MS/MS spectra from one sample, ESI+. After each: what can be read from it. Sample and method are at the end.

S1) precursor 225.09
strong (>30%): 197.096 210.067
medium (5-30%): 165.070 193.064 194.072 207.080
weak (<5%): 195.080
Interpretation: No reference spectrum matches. Formula: undetermined.

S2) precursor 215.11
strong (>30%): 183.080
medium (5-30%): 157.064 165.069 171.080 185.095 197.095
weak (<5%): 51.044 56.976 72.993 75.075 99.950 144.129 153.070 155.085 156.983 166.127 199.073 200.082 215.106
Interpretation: Probably not a sample metabolite as such: calcium adduct ion, CaC13H19+. Estimated probability 0.79.

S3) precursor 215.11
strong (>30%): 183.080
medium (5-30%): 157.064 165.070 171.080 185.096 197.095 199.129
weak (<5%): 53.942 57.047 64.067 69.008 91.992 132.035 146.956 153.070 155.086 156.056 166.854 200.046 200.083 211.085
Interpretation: Probably not a sample metabolite as such: calcium adduct ion, CaC13H19+. Estimated probability 0.79.

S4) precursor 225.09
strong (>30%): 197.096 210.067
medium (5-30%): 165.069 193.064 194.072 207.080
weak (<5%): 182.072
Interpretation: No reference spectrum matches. Formula: undetermined.

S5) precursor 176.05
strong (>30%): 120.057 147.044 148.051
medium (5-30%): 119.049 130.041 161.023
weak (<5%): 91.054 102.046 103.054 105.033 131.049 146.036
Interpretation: Probably not a sample metabolite as such: calcium adduct ion, CaC9H12O+. Estimated probability 0.50.

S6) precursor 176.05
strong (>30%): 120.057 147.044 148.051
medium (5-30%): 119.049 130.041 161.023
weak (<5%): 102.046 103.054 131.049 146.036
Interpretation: Probably not a sample metabolite as such: calcium adduct ion, CaC9H12O+. Estimated probability 0.50.

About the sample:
Mass spectrometer: LTQ Orbitrap
Study design: Reference polyphenol standards (flavonoids) were analysed by direct infusion nanoESI with multi-stage MSn fragmentation to build spectral trees. The aim is compound differentiation and annotation, not a biological comparison.
This injection: extract: 75% methanol with 0.1% formic acid; material: polyphenol standard compound; run type: standard
Data set: MSn study of polyphenol standards
Keywords: Reference compounds, Standards, Polyphenols, Flavonoids, MSn fragmentation, Spectral trees
